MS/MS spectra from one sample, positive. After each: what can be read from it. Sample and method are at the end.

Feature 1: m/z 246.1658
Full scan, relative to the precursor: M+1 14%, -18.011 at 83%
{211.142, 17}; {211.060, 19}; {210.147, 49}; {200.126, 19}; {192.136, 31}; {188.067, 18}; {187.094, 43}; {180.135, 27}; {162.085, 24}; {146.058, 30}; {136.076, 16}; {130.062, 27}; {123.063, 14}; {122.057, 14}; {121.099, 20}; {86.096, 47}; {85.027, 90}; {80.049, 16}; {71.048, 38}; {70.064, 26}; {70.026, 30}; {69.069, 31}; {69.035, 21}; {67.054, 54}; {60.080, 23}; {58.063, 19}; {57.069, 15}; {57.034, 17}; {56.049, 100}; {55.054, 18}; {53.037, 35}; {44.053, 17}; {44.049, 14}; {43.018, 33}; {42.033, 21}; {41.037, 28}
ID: Tentative composition C12H24NO4+. This scan alone may not settle the call. Confidence 0.87. Retention 6.4 min. CE 20.
Peak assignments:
m/z 41.037 C3H5+
m/z 42.033 C2H4N+
m/z 43.018 C2H3O+
m/z 44.049 C2H6N+
m/z 53.037 C4H5+
m/z 55.054 C4H7+
m/z 56.049 C3H6N+
m/z 57.034 C3H5O+
m/z 57.069 C4H9+
m/z 58.063 C3H8N+
m/z 60.080 C3H10N+
m/z 67.054 C5H7+
m/z 69.069 C5H9+
m/z 70.064 C4H8N+
m/z 71.048 C4H7O+
m/z 80.049 C5H6N+
m/z 85.027 C4H5O2+
m/z 86.096 C5H12N+
m/z 121.099 C9H13+
m/z 123.063 C4H11O4+
m/z 187.094 C9H15O4+ loss of C3H9N
m/z 192.136 C12H18NO+ loss of 3 H2O
m/z 200.126 C10H18NO3+ loss of C2H6O
m/z 210.147 C12H20NO2+ loss of 2 H2O

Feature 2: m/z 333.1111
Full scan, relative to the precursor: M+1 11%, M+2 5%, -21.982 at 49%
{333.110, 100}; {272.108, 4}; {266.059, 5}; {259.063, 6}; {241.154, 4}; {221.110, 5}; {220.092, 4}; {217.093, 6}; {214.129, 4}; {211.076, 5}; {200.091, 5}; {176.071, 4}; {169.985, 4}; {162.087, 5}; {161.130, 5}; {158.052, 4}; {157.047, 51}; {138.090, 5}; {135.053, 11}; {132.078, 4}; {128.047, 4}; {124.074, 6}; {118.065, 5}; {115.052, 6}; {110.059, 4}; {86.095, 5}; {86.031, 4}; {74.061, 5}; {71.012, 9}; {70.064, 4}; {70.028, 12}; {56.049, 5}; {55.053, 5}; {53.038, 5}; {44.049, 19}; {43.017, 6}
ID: By mass alone: 86.095 C5H12N+, 74.061 C3H8NO+, 71.012 C3H3O2+, 70.064 C4H8N+, 70.028 C3H4NO+, 56.049 C3H6N+, 55.053 C4H7+, 44.049 C2H6N+, 43.017 C2H3O+. Retention 6.4 min. CE 20.

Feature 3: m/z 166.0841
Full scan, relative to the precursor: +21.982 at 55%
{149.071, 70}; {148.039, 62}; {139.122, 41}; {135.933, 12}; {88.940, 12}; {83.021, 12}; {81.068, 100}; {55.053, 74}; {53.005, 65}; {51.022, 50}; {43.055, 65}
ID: Tentative composition C9H12NO2+. This scan alone may not settle the call. Confidence 0.80. Retention 6.4 min. CE 20.
Peak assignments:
m/z 43.055 C3H7+
m/z 51.022 C4H3+
m/z 55.053 C4H7+
m/z 81.068 C6H9+ loss of C3H3NO2

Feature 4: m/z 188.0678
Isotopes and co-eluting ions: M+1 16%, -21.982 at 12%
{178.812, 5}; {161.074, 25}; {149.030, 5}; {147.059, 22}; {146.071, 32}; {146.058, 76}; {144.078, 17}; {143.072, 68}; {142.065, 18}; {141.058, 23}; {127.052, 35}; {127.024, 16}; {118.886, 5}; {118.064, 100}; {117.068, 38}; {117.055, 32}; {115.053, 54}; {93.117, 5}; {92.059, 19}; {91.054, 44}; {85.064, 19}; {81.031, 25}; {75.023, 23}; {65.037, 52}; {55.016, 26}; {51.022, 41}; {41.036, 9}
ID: Tentative composition C11H10NO2+. Confidence 0.87. Retention 6.4 min. CE 20.
Peak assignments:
m/z 51.022 C4H3+
m/z 55.016 C3H3O+
m/z 65.037 C5H5+
m/z 91.054 C7H7+ loss of C4H3NO2
m/z 115.053 C9H7+ loss of C2H3NO2
m/z 117.068 C9H9+ loss of C2HNO2
m/z 118.064 C8H8N+ loss of C3H2O2
m/z 127.052 C10H7+ loss of CH3NO2
m/z 142.065 C10H8N+ loss of CH2O2
m/z 146.058 C9H8NO+ loss of C2H2O

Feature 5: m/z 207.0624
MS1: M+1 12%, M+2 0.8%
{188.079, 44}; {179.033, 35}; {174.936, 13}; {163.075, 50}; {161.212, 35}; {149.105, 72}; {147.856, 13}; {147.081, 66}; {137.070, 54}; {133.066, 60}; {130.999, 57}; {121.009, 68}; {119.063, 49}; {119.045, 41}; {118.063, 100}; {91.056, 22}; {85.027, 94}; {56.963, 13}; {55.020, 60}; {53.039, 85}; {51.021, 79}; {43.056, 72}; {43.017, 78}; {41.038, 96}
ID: Tentative composition C11H11O4+. This scan alone may not settle the call. Confidence 0.76. Retention 6.4 min. CE 20.
Peak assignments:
m/z 41.038 C3H5+
m/z 43.017 C2H3O+
m/z 43.056 C3H7+
m/z 51.021 C4H3+
m/z 53.039 C4H5+
m/z 85.027 C4H5O2+
m/z 133.066 C9H9O+ loss of C2H2O3
m/z 163.075 C10H11O2+ loss of CO2
m/z 179.033 C9H7O4+ loss of C2H4

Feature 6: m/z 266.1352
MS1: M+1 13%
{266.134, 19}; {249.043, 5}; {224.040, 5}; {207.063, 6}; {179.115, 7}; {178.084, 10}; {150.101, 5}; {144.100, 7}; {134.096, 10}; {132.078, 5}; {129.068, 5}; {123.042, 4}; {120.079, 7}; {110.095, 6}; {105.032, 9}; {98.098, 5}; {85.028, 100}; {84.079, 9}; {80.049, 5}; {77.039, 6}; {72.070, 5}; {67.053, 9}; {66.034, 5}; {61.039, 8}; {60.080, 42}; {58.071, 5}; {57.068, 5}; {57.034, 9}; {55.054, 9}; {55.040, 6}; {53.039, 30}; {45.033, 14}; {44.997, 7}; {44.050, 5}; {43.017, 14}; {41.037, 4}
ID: Composition C14H20NO4+; not identified further. This scan alone may not settle the call. Confidence 0.96. Retention 6.4 min. CE 20.
Peak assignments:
m/z 41.037 C3H5+
m/z 43.017 C2H3O+
m/z 44.050 C2H6N+
m/z 44.997 CHO2+
m/z 45.033 C2H5O+
m/z 53.039 C4H5+
m/z 55.054 C4H7+
m/z 57.034 C3H5O+
m/z 60.080 C3H10N+
m/z 66.034 C4H4N+
m/z 67.053 C5H7+
m/z 77.039 C6H5+
m/z 80.049 C5H6N+
m/z 84.079 C5H10N+
m/z 85.028 C4H5O2+
m/z 98.098 C6H12N+
m/z 105.032 C7H5O+
m/z 110.095 C7H12N+
m/z 120.079 C8H10N+
m/z 123.042 C7H7O2+
m/z 129.068 C10H9+
m/z 132.078 C9H10N+
m/z 134.096 C9H12N+
m/z 144.100 C7H14NO2+
m/z 178.084 C10H12NO2+ loss of C4H8O2
m/z 207.063 C11H11O4+ loss of C3H9N

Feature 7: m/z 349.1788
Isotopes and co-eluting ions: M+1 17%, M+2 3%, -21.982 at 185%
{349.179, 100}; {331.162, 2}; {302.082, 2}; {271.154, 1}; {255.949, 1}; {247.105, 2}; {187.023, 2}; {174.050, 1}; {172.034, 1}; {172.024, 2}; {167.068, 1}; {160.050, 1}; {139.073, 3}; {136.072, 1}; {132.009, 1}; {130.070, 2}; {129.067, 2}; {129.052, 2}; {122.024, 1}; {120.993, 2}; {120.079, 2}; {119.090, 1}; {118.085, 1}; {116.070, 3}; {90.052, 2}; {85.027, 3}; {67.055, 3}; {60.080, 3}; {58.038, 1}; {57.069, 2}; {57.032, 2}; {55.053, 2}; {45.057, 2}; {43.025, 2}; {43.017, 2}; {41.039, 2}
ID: Composition C14H30NaO8+; not identified further. This ion alone may not settle the call. Retention 6.4 min. CE 20.

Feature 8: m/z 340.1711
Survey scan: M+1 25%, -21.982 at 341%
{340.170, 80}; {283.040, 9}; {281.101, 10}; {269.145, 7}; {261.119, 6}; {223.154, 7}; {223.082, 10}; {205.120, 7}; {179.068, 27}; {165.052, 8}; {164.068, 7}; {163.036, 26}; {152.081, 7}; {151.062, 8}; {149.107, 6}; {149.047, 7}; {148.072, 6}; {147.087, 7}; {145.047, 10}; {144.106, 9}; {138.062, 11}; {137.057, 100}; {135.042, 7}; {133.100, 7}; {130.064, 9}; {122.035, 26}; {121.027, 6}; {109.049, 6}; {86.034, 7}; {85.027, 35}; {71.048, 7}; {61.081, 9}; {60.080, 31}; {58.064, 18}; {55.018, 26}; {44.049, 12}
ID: Tentative composition C17H26NO6+. This scan alone may not settle the call. Confidence 0.80. Retention 6.4 min. CE 20.
Peak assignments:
m/z 44.049 C2H6N+
m/z 55.018 C3H3O+
m/z 58.064 C3H8N+
m/z 60.080 C3H10N+
m/z 71.048 C4H7O+
m/z 85.027 C4H5O2+
m/z 109.049 C3H9O4+
m/z 121.027 C7H5O2+
m/z 130.064 C9H8N+
m/z 133.100 C10H13+
m/z 135.042 C8H7O2+
m/z 137.057 C8H9O2+
m/z 145.047 C6H9O4+
m/z 164.068 C9H10NO2+
m/z 165.052 C9H9O3+
m/z 179.068 C10H11O3+
m/z 205.120 C13H17O2+
m/z 281.101 C14H17O6+ loss of C3H9N
m/z 340.170 precursor

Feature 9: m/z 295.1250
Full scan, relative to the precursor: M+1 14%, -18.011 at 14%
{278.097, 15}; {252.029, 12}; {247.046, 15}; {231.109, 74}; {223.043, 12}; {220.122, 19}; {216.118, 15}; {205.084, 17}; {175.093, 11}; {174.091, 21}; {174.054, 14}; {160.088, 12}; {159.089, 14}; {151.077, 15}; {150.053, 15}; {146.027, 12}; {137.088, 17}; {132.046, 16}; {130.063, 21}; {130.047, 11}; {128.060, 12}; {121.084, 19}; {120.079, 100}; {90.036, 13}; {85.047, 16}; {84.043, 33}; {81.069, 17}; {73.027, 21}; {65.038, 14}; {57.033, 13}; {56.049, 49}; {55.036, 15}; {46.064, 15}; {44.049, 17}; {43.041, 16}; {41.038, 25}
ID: Tentatively Glutamylphenylalanine, NC(CCC(=O)NC(Cc1ccccc1)C(=O)O)C(=O)O (C14H18N2O5, [M+H]+). Class: Carboxylic acids and derivatives. This scan alone may not settle the call. Confidence 0.58. Retention 6.4 min. CE 20.
Peak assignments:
m/z 41.038 C3H5+
m/z 44.049 C2H6N+
m/z 46.064 C2H8N+
m/z 56.049 C3H6N+
m/z 57.033 C3H5O+
m/z 65.038 C5H5+
m/z 73.027 C3H5O2+
m/z 81.069 C6H9+
m/z 84.043 C4H6NO+
m/z 120.079 C8H10N+
m/z 130.063 C9H8N+
m/z 150.053 C8H8NO2+
m/z 159.089 C10H11N2+
m/z 174.054 C10H8NO2+
m/z 174.091 C11H12NO+
m/z 205.084 C12H13O3+ loss of C2H6N2O2
Candidates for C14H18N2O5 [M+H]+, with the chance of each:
Glutamylphenylalanine, NC(CCC(=O)NC(Cc1ccccc1)C(=O)O)C(=O)O, p=58%
not listed, p=42%

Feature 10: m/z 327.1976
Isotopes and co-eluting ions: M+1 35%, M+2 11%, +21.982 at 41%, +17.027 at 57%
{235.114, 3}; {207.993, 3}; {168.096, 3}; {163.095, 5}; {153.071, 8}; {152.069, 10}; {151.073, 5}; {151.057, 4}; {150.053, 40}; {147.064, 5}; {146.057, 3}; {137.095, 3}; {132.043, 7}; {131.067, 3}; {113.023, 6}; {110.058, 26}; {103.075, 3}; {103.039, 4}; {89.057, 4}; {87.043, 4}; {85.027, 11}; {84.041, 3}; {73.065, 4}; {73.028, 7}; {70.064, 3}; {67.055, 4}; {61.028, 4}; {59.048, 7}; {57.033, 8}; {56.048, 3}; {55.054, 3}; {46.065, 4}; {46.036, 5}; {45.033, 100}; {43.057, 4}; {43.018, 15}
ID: Ion C14H31O8+, likely [M+H]+ of C14H30O8; structure open. Class: Organooxygen compounds. Confidence 0.88. Retention 6.4 min. CE 20.
Peak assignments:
m/z 43.018 C2H3O+
m/z 45.033 C2H5O+
m/z 57.033 C3H5O+
m/z 59.048 C3H7O+
m/z 61.028 C2H5O2+
m/z 73.028 C3H5O2+
m/z 85.027 C4H5O2+
m/z 103.039 C4H7O3+
m/z 113.023 C5H5O3+
m/z 147.064 C6H11O4+
m/z 151.073 C9H11O2+
m/z 163.095 C7H15O4+
Candidates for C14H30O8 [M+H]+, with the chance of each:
heptaethylene glycol, OCCOCCOCCOCCOCCOCCOCCO, p=30%
not listed, p=70%

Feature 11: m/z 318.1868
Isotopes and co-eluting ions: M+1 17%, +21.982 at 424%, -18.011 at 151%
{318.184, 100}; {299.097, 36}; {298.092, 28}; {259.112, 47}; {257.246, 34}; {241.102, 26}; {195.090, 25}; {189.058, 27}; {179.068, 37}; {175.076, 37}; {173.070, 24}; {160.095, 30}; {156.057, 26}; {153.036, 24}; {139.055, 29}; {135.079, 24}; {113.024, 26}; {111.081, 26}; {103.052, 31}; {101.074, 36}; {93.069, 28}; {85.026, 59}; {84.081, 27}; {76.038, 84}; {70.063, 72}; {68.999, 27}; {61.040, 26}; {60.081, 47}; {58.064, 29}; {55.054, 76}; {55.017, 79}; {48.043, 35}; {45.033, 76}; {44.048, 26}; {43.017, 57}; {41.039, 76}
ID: Mass differences fit C3H9N to 259.112. By mass alone: 113.024 C5H5O3+, 84.081 C5H10N+, 76.038 C2H6NO2+, 70.063 C4H8N+, 60.081 C3H10N+, 58.064 C3H8N+, 55.054 C4H7+, 55.017 C3H3O+, 45.033 C2H5O+, 44.048 C2H6N+, 43.017 C2H3O+, 41.039 C3H5+. Possible markers: 84.081 (lysine or pipecolate immonium), 70.063 (proline immonium). Retention 6.4 min. CE 20.

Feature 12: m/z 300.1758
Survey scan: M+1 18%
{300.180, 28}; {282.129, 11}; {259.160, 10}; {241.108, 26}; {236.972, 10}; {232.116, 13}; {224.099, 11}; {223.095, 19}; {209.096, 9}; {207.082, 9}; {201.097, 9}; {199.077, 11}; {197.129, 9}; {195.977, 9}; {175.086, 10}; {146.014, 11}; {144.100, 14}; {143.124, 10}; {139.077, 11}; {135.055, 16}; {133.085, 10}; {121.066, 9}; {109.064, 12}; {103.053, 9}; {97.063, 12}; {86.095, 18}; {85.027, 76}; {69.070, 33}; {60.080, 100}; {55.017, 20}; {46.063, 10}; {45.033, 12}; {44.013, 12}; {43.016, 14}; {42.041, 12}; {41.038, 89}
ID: Composition C15H26NO5+; not identified further. This scan alone may not settle the call. Confidence 0.91. Retention 6.4 min. CE 20.
Peak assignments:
m/z 41.038 C3H5+
m/z 43.016 C2H3O+
m/z 44.013 CH2NO+
m/z 45.033 C2H5O+
m/z 46.063 C2H8N+
m/z 55.017 C3H3O+
m/z 60.080 C3H10N+
m/z 69.070 C5H9+
m/z 85.027 C4H5O2+
m/z 86.095 C5H12N+
m/z 97.063 C6H9O+
m/z 103.053 C8H7+
m/z 109.064 C7H9O+
m/z 121.066 C8H9O+
m/z 133.085 C6H13O3+
m/z 144.100 C7H14NO2+
m/z 223.095 C12H15O4+ loss of C3H11NO
m/z 232.116 C10H18NO5+ loss of C5H8
m/z 241.108 C12H17O5+ loss of C3H9N
m/z 300.180 precursor

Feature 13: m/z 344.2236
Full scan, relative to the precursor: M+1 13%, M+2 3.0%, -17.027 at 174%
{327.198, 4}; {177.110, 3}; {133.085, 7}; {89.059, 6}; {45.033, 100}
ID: Likely heptaethylene glycol, OCCOCCOCCOCCOCCOCCOCCO (C14H30O8, [M+NH4]+). Class: Organooxygen compounds. Confidence 0.87. Retention 6.4 min. CE 20.
Peak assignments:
m/z 45.033 C2H5O+
m/z 89.059 C4H9O2+ (*CCOCCO)
m/z 133.085 C6H13O3+ (*CCOCCOCCO)
m/z 327.198 C14H31O8+ loss of NH3
Candidates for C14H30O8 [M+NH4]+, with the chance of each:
heptaethylene glycol, OCCOCCOCCOCCOCCOCCOCCO, p=87%
not listed, p=13%

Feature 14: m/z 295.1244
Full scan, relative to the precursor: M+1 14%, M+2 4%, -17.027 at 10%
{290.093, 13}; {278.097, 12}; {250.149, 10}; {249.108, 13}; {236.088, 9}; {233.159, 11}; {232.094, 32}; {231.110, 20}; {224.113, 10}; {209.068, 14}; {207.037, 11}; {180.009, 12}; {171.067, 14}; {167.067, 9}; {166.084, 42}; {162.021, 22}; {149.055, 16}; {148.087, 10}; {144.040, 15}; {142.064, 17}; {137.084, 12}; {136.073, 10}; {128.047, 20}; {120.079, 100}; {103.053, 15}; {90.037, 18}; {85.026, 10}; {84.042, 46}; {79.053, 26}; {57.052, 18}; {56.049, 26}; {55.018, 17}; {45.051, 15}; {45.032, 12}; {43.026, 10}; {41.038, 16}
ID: Tentatively Glutamylphenylalanine, NC(CCC(=O)NC(Cc1ccccc1)C(=O)O)C(=O)O (C14H18N2O5, [M+H]+). Confidence 0.61. Retention 6.4 min. CE 20.
Peak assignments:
m/z 41.038 C3H5+
m/z 45.032 C2H5O+
m/z 55.018 C3H3O+
m/z 56.049 C3H6N+
m/z 79.053 C6H7+
m/z 85.026 C4H5O2+
m/z 103.053 C8H7+
m/z 120.079 C8H10N+
m/z 128.047 C9H6N+
m/z 142.064 C10H8N+
m/z 149.055 C4H9N2O4+
m/z 166.084 C9H12NO2+
m/z 207.037 C9H7N2O4+ loss of C5H12O
m/z 209.068 C13H9N2O+ loss of CH10O4
m/z 231.110 C13H15N2O2+ loss of CH2O2 + H2O
m/z 232.094 C13H14NO3+ loss of CH5NO2
m/z 236.088 C12H14NO4+ loss of C2H5NO
Candidates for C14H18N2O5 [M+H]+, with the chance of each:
Glutamylphenylalanine, NC(CCC(=O)NC(Cc1ccccc1)C(=O)O)C(=O)O, p=61%
not listed, p=39%

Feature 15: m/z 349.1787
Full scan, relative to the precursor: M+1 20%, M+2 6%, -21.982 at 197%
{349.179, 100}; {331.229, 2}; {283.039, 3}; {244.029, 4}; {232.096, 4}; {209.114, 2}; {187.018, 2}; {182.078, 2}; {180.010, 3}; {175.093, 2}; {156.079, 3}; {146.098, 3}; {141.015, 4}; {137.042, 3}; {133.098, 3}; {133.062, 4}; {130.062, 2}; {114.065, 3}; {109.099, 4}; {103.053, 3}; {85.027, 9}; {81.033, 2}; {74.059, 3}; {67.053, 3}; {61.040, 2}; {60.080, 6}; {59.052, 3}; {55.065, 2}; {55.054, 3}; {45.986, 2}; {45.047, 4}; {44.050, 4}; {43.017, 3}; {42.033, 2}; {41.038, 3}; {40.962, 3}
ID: Composition C14H30NaO8+; not identified further. This ion alone may not settle the call. Retention 6.4 min. CE 20.

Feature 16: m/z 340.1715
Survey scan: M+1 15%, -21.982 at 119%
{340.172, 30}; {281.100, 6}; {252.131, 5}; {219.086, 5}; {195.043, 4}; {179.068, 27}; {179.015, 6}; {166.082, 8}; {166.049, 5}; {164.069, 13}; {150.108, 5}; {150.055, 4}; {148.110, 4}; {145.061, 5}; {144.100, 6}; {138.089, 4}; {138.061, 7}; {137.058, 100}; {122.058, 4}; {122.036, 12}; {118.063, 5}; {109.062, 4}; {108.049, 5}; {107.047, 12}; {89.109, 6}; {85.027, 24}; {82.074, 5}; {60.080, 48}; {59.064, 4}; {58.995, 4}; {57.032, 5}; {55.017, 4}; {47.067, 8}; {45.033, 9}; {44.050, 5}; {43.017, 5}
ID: Tentative composition C17H26NO6+. This scan alone may not settle the call. Confidence 0.77. Retention 6.4 min. CE 20.
Peak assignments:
m/z 43.017 C2H3O+
m/z 44.050 C2H6N+
m/z 45.033 C2H5O+
m/z 57.032 C3H5O+
m/z 60.080 C3H10N+
m/z 85.027 C4H5O2+
m/z 118.063 C8H8N+
m/z 122.058 C7H8NO+
m/z 137.058 C8H9O2+
m/z 138.089 C8H12NO+
m/z 144.100 C7H14NO2+
m/z 148.110 C10H14N+
m/z 150.055 C8H8NO2+
m/z 164.069 C9H10NO2+
m/z 166.049 C8H8NO3+
m/z 179.068 C10H11O3+
m/z 219.086 C9H15O6+
m/z 281.100 C14H17O6+ loss of C3H9N
m/z 340.172 precursor

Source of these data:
Source: Homo sapiens
Mass spectrometer: Bruker TIMS tof MS
Study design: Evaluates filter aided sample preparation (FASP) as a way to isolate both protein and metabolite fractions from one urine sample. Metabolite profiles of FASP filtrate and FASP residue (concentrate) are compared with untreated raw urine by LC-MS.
Extract: FASP filtrate
Material: urine
This injection: chromatography: Reversed phase; Bruker Intensity Solo 1.8 C18-2 (2.1 × 100 mm 1.8 μm 90 Å); sample source: Urine; factor: Metabolite peak Area
Title: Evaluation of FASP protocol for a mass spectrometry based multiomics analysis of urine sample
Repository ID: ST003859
